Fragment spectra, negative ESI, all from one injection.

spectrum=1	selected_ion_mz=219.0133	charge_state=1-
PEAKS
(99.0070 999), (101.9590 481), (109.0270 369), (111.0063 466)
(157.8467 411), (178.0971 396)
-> Tentative composition C7H7O8-. Confidence 0.82. Retention time: 3.4 min. Collision energy 30.
Fragment ions: 99.0070: C4H3O3- (loss of C3H4O5); 111.0063: C5H3O3- (loss of C2H4O5)

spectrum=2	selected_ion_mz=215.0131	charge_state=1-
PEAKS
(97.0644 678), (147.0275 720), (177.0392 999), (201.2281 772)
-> Tentative composition C9H8ClO4-. This ion alone may not settle the call. Retention time: 3.2 min. Collision energy 30.

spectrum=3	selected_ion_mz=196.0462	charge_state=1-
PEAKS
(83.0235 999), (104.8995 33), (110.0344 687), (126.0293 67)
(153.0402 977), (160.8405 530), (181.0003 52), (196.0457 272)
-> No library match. Formula candidates: C6H6N5O3- 0.87. Top candidate: [M-H]- of C6H7N5O3. Assuming C6H6N5O3-: peaks explained: 153.0402 C5H5N4O2-, 126.0293 C4H4N3O2-, 110.0344 C4H4N3O-, 83.0235 C3H3N2O-. Neutral losses: HNCO to 153.0402. Retention time: 3.3 min. Collision energy 30.

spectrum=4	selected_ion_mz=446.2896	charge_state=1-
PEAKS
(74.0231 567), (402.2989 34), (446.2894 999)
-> Tentative composition C26H40NO5-. Confidence 0.62. Retention time: 3.1 min. Collision energy 30.
Candidates for C26H41NO5 [M-H]-, with the chance of each: 7-oxo-glycolithocholate, CC(CCC(=O)NCC(=O)O)C1CCC2C3C(=O)CC4CC(O)CCC4(C)C3CCC12C 0.21; CC(CCC(=O)NCC(=O)O)C1CCC2C3CCC4CC(=O)CCC4(C)C3CC(O)C12C (in silico) 0.04; other 0.75
Fragment ions: 74.0231: C2H4NO2-; 402.2989: C25H40NO3- (loss of CO2); 446.2894: precursor

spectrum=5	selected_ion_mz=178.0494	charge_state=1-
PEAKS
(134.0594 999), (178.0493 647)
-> Likely Hippuric acid, O=C(O)CNC(=O)c1ccccc1 (C9H9NO3, [M-H]-). Confidence 0.85. Retention time: 3.1 min. Collision energy 30.
Candidates for C9H9NO3 [M-H]-, with the chance of each: Hippuric acid, O=C(O)CNC(=O)c1ccccc1 0.85; other 0.15
Fragment ions: 134.0594: C8H8NO- (loss of CO2); 178.0493: precursor

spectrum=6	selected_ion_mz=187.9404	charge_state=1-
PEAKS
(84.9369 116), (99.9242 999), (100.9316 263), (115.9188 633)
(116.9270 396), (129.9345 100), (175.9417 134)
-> Likely inorganic or metal-containing ion. Confidence 0.80. Retention time: 3.4 min. Collision energy 30.

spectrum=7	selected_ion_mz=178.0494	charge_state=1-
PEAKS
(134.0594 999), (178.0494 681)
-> Likely Hippuric acid, O=C(O)CNC(=O)c1ccccc1 (C9H9NO3, [M-H]-). Confidence 0.85. Retention time: 3.1 min. Collision energy 30.
Candidates for C9H9NO3 [M-H]-, with the chance of each: Hippuric acid, O=C(O)CNC(=O)c1ccccc1 0.85; other 0.15
Fragment ions: 134.0594: C8H8NO- (loss of CO2); 178.0494: precursor

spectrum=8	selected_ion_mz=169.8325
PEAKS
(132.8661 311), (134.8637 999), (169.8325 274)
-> Likely inorganic or metal-containing ion. This scan alone may not settle the call. Confidence 0.78. Retention time: 3.2 min. Collision energy 30.

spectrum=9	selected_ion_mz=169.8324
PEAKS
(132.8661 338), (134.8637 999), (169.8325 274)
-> Likely inorganic or metal-containing ion. This scan alone may not settle the call. Confidence 0.78. Retention time: 3.3 min. Collision energy 30.

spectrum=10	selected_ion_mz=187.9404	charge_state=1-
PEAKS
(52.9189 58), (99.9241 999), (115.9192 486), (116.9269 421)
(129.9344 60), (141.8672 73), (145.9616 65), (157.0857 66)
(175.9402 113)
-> Likely inorganic or metal-containing ion. Confidence 0.80. Retention time: 3.1 min. Collision energy 30.

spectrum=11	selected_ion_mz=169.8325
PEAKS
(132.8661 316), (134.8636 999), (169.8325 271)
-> Likely inorganic or metal-containing ion. This scan alone may not settle the call. Confidence 0.78. Retention time: 3.2 min. Collision energy 30.

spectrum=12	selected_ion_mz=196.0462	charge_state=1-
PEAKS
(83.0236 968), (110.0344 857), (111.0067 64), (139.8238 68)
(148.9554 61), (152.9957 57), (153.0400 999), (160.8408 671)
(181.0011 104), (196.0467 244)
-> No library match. Formula candidates: C6H6N5O3- 0.88. Top candidate: [M-H]- of C6H7N5O3. Assuming C6H6N5O3-: fragments: 153.0400 C5H5N4O2-, 110.0344 C4H4N3O-, 83.0236 C3H3N2O-. Neutral losses: HNCO to 153.0400. Retention time: 3.4 min. Collision energy 30.

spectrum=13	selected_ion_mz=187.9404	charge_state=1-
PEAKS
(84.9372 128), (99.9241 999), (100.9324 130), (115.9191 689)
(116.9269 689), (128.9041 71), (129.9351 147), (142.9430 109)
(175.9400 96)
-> Likely inorganic or metal-containing ion. Confidence 0.80. Retention time: 3.2 min. Collision energy 30.

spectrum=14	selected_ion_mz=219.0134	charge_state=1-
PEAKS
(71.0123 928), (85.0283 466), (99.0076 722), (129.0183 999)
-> Tentative composition C7H7O8-. Confidence 0.65. Retention time: 3.4 min. Collision energy 30.
Fragment ions: 71.0123: C3H3O2- (loss of C4H4O6); 85.0283: C4H5O2- (loss of C3H2O6); 99.0076: C4H3O3- (loss of C3H4O5); 129.0183: C5H5O4- (loss of C2H2O4)

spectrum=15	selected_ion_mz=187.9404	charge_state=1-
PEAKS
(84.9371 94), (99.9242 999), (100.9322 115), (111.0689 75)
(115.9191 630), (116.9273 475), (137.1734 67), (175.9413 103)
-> Likely inorganic or metal-containing ion. Confidence 0.80. Retention time: 3.4 min. Collision energy 30.

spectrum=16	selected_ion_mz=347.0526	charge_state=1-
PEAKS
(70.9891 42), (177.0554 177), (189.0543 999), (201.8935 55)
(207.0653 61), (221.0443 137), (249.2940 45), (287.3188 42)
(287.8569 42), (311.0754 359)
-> Tentative composition C14H16ClO8-. Confidence 0.69. Retention time: 3.5 min. Collision energy 30.
Fragment ions: 177.0554: C10H9O3- (loss of C4H7ClO5); 189.0543: C11H9O3- (loss of C3H7ClO5); 207.0653: C11H11O4- (loss of C3H5ClO4); 221.0443: C11H9O5- (loss of C3H7ClO3); 311.0754: C14H15O8- (loss of HCl)

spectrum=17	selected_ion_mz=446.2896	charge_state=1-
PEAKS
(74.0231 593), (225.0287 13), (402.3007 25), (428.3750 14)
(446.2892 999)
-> Tentative composition C26H40NO5-. Class: Steroids and steroid derivatives. Confidence 0.68. Retention time: 3.4 min. Collision energy 30.
Candidates for C26H41NO5 [M-H]-, with the chance of each: 7-oxo-glycolithocholate, CC(CCC(=O)NCC(=O)O)C1CCC2C3C(=O)CC4CC(O)CCC4(C)C3CCC12C 0.09; CC(CCC(=O)NCC(=O)O)C1CCC2C3C(O)CC4CC(=O)CCC4(C)C3CCC12C (in silico) 0.07; other 0.84
Fragment ions: 74.0231: C2H4NO2-; 402.3007: C25H40NO3- (loss of CO2); 446.2892: precursor

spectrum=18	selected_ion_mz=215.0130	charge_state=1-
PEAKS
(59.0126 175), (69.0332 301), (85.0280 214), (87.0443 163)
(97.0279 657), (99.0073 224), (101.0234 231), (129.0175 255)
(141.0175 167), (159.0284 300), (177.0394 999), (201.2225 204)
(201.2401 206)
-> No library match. Formula: undetermined. Small ions: 87.0443 C4H7O2-, 59.0126 C2H3O2-. Retention time: 3.4 min. Collision energy 30.

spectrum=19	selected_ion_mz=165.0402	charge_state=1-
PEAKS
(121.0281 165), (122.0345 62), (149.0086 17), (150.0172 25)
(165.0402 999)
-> Ion C6H5N4O2-, likely [M-H]- of C6H6N4O2; structure open. Confidence 0.89. Retention time: 3.2 min. Collision energy 30.
Candidates for C6H6N4O2 [M-H]-, with the chance of each: 7-methylxanthine, Cn1cnc2nc(O)nc(O)c21 0.27; 3-Methylxanthine, Cn1c(=O)[nH]c(=O)c2[nH]cnc21 0.04; other 0.69
Fragment ions: 122.0345: C5H4N3O- (loss of HNCO); 165.0402: precursor

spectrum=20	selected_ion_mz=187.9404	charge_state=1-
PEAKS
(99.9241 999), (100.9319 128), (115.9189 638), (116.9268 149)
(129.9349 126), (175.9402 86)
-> Likely inorganic or metal-containing ion. Confidence 0.80. Retention time: 3.3 min. Collision energy 30.

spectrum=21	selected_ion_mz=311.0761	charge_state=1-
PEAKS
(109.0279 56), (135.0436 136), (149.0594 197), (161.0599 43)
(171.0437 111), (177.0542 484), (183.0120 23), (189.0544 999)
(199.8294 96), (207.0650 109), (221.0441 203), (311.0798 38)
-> Ion C14H15O8-, likely [M-H]- of C14H16O8; structure open. Confidence 0.76. Retention time: 3.5 min. Collision energy 30.
Fragment ions: 109.0279: C6H5O2-; 135.0436: C8H7O2- (loss of C6H8O6); 149.0594: C9H9O2- (loss of C5H6O6); 161.0599: C10H9O2- (loss of C4H6O6); 171.0437: C11H7O2- (loss of C3H8O6); 177.0542: C10H9O3- (loss of C4H6O5); 189.0544: C11H9O3- (loss of C3H6O5); 207.0650: C11H11O4- (loss of C3H4O4); 221.0441: C11H9O5- (loss of C3H6O3)

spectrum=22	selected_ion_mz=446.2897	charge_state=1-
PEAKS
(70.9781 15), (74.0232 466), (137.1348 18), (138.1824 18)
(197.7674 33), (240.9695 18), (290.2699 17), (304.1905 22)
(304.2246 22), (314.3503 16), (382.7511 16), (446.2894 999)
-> Ion C26H40NO5-, likely [M-H]- of C26H41NO5; structure open. This scan alone may not settle the call. Confidence 0.82. Retention time: 3.5 min. Collision energy 30.
Fragment ions: 74.0232: C2H4NO2-; 304.1905: C18H26NO3- (loss of C8H14O2); 304.2246: C19H30NO2- (loss of C7H10O3); 446.2894: precursor

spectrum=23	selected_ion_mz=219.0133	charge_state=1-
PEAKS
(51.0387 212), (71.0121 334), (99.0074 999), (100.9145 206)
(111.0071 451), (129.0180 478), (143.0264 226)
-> Tentative composition C7H7O8-. Confidence 0.64. Retention time: 3.1 min. Collision energy 30.
Fragment ions: 71.0121: C3H3O2- (loss of C4H4O6); 99.0074: C4H3O3- (loss of C3H4O5); 111.0071: C5H3O3- (loss of C2H4O5); 129.0180: C5H5O4- (loss of C2H2O4)

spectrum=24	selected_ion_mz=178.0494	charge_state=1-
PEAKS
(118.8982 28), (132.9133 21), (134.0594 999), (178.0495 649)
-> Ion C9H8NO3-, likely [M-H]- of C9H9NO3; structure open. Confidence 0.77. Retention time: 3.2 min. Collision energy 30.
Candidates for C9H9NO3 [M-H]-, with the chance of each: 4-Acetamidobenzoic acid, CC(=O)Nc1ccc(C(=O)O)cc1 0.34; Hippuric acid, O=C(O)CNC(=O)c1ccccc1 0.03; other 0.63
Fragment ions: 134.0594: C8H8NO- (loss of CO2); 178.0495: precursor

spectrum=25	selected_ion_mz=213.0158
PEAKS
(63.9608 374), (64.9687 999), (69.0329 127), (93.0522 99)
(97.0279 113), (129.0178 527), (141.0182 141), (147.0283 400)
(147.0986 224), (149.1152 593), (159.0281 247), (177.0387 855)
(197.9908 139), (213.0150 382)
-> Composition C6H10ClO6-; not identified further. Confidence 0.94. Retention time: 3.4 min. Collision energy 30.
Candidates, with the chance of each: Glucono-1,5-lactone, O=C1OC(CO)C(O)C(O)C1O as [M+Cl]- 0.08; 1-chlorocyclohexane-1,2,3,4,5,6-hexol, OC1C(O)C(O)C(O)(Cl)C(O)C1O as [M-H]- 0.07; myo-inosose-5, O=C1C(O)C(O)C(O)C(O)C1O as [M+Cl]- 0.04; other 0.81
Fragment ions: 69.0329: C4H5O- (loss of C2H5ClO5); 97.0279: C5H5O2- (loss of CH5ClO4); 129.0178: C5H5O4- (loss of CH5ClO2); 141.0182: C6H5O4- (loss of H5ClO2); 147.0283: C5H7O5- (loss of CH3ClO); 159.0281: C6H7O5- (loss of H3ClO); 177.0387: C6H9O6- (loss of HCl); 213.0150: precursor

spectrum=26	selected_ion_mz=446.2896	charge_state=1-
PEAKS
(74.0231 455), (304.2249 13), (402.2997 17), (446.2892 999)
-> Ion C26H40NO5-, likely [M-H]- of C26H41NO5; structure open. Class: Steroids and steroid derivatives. Confidence 0.77. Retention time: 3.3 min. Collision energy 30.
Fragment ions: 74.0231: C2H4NO2-; 446.2892: precursor

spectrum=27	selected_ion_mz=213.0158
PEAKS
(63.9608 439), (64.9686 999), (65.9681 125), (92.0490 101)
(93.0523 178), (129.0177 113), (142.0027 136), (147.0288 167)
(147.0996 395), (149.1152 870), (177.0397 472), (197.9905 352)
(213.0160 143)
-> Composition C6H10ClO6-; not identified further. This scan alone may not settle the call. The spectrum may be mixed. Retention time: 3.2 min. Collision energy 30.

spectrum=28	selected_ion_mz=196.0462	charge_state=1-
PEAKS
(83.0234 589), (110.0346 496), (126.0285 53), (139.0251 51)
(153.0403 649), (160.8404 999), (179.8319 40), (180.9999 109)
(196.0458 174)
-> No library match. Formula: undetermined. Neutral losses: HNCO to 153.0403. Small ions: 83.0234 C3H3N2O-. Retention time: 3.3 min. Collision energy 30.

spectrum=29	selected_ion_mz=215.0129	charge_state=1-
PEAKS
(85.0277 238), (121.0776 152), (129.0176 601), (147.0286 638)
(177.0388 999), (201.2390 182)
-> Tentative composition C9H8ClO4-. This ion alone may not settle the call. Retention time: 3.3 min. Collision energy 30.

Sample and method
Source: Homo sapiens
MS platform: Thermo Q Exactive Plus Orbitrap
Study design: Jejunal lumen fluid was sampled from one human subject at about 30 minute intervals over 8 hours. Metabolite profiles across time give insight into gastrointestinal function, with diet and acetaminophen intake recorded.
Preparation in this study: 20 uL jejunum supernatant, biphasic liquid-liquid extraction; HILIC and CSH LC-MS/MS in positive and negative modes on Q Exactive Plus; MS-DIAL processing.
Time: time point 5
Material: jejunum lumen supernatant
Method: HILIC, negative mode
Sample: factor: Time point 5
Dataset: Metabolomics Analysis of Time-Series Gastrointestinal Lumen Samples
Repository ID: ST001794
